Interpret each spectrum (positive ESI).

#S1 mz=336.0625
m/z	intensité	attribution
111.084	3
166.988	3
212.070	4	C13H10NO2+
213.007	3
215.015	3
217.971	3
223.056	4
228.021	7
230.036	22	C13H9ClNO+
231.040	6
232.038	10
250.045	3
257.996	3
258.031	100	C14H9ClNO2+
259.039	11	C14H10ClNO2+•
260.030	18	C10H11ClNO5+
286.027	67
287.031	16
288.018	22	C15H9ClO4+•
Assignment: [M+H]+ of C16H14ClNO5; best candidate, uncertain: COC(=O)c1c(C)nc(CO)c(C(=O)O)c1-c1ccccc1Cl. Likely class: Benzene and substituted derivatives. RT 3.6 min.
Candidates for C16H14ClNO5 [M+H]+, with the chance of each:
- 0.52 COC(=O)c1c(C)nc(CO)c(C(=O)O)c1-c1ccccc1Cl
- 0.06 COC(=O)c1c(CO)nc(C)c(C(=O)O)c1-c1ccccc1Cl (in silico)
- 0.42 other

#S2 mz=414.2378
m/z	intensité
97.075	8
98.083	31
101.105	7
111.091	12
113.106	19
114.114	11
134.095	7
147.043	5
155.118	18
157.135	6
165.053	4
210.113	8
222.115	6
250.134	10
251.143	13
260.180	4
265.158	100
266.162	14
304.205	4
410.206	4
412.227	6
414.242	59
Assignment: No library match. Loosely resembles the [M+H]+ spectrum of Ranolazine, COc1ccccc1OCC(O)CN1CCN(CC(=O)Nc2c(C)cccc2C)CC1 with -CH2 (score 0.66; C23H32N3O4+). Candidate ion formulas, none certain: C23H32N3O4+ (80% of fragment height). Fragments with one fitting formula: 134.095 C9H12N+, 113.106 C6H13N2+, 111.091 C6H11N2+, 97.075 C5H9N2+. RT 3.7 min.

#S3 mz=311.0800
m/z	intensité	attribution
92.048	6	C6H6N+
108.043	41	C6H6NO+
109.046	3
124.048	3
127.048	3
141.051	5
154.060	11	C6H8N3O2+
155.068	6
156.010	28	C6H6NO2S+
156.076	100	C6H10N3O2+
157.013	4
157.048	3
157.078	9
173.057	13	C9H7N3O+•
218.023	10	C6H8N3O4S+
230.079	6
245.103	13	C12H13N4O2+
246.106	2
311.080	13	precursor
Assignment: [M+H]+ of C12H14N4O4S, probably Sulfadimethoxine, COc1cc(NS(=O)(=O)c2ccc(N)cc2)nc(OC)n1. Likely class: Benzene and substituted derivatives. RT 3.8 min.
Candidates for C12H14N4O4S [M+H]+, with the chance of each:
- 0.78 Sulfadimethoxine, COc1cc(NS(=O)(=O)c2ccc(N)cc2)nc(OC)n1
- 0.09 sulphamoprine, COc1cc(OC)nc(NS(=O)(=O)c2ccc(N)cc2)n1
- 0.05 Sulfadoxine, COc1ncnc(NS(=O)(=O)c2ccc(N)cc2)c1OC
- 0.08 other

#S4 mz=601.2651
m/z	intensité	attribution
225.101	10	C14H13N2O+
227.115	10	C14H15N2O+
249.121	8	C13H17N2O3+
255.112	82	C15H15N2O2+
256.113	24
256.149	10	C8H22N3O6+
257.128	8	C15H17N2O2+
279.175	13
283.108	10
284.128	14	C20H16N2+•
285.122	35	C16H17N2O3+
299.137	32	C17H19N2O3+
300.144	16	C17H20N2O3+•
301.119	90
301.155	31
302.126	19	C19H16N3O+
333.064	10
424.181	15	C23H26N3O5+
424.219	26	C24H30N3O4+
426.198	9	C23H28N3O5+
428.257	100	C29H34NO2+
429.264	10	C27H33N4O+
Assignment: Tentative composition C33H37N4O7+. RT 3.8 min.

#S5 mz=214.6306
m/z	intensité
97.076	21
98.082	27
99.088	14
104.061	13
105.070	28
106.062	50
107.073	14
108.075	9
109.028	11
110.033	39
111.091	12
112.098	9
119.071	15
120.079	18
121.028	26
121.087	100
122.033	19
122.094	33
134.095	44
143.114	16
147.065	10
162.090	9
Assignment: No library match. Formula: undetermined. RT 3.9 min.

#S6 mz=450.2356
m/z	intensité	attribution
101.027	1
147.047	2
185.081	4	C10H12NNaO+•
186.094	2
189.049	5	C7H8N3NaO2+•
203.068	3	C12H11O3+
204.074	1
213.100	9	C13H13N2O+
217.069	4	C10H12NNaO3+•
218.078	1	C10H13NNaO3+
258.164	3
260.172	2	C13H23N3NaO+
273.121	2	C15H17N2O3+
282.160	15
283.158	3
301.153	2
310.190	2	C19H24N3O+
326.184	5
420.186	5	C22H27N3NaO4+
448.147	2
448.220	34
450.235	100	precursor
Assignment: Composition C24H33N3NaO4+; not identified further. Likely class: Phenol ethers. This ion alone may not settle the call. RT 4.0 min.

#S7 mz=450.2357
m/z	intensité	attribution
111.089	3	C4H12N2Na+
159.112	3
174.081	3
189.051	16	C9H10NaO3+
213.099	8	C11H14N2NaO+
217.066	5
254.128	5	C15H16N3O+
255.209	3	C19H27+
277.153	4
282.159	11	C17H20N3O+
284.169	3
304.196	3	C15H27N3NaO2+
326.188	4	C22H25NNa+
420.202	4
448.220	22
450.237	100	precursor
Assignment: Composition C24H33N3NaO4+; not identified further. Likely class: Phenol ethers. This ion alone may not settle the call. RT 4.0 min.

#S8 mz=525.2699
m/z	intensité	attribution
175.106	12
187.112	10
188.114	10
205.157	14	C14H21O+
227.181	19
251.179	15	C19H23+
253.195	15	C19H25+
254.208	11
267.209	12	C20H27+
277.198	13	C14H29O5+
284.211	10	C20H28O+•
285.226	11
295.205	55	C21H27O+
296.206	10
301.216	100	C20H29O2+
302.222	10
313.212	58
314.225	16
319.225	18	C20H31O3+
320.227	11
331.230	17
332.227	13
Assignment: Ion C27H41O10+, likely [M+H]+ of C27H40O10; structure open. RT 4.1 min.
Candidates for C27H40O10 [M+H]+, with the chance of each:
- 0.08 CC12CC(=O)C3C(CCC4CC(O)CCC43C)C1CCC2C(=O)COC1OC(C(=O)O)C(O)C(O)C1O
- 0.07 CC12CC(=O)C3C(CCC4CC(OC5OC(C(=O)O)C(O)C(O)C5O)CCC43C)C1CCC2C(=O)CO
- 0.03 CC12CCC(=O)CC1CCC1C2CCC2(C)C1CCC2(O)C(=O)COC1OC(C(=O)O)C(O)C(O)C1O (in silico)
- 0.82 other

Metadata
Sample origin: Homo sapiens
Mass spectrometer: maXis
This injection: material: plasma
Project: S aureus infection biomarkers
MassIVE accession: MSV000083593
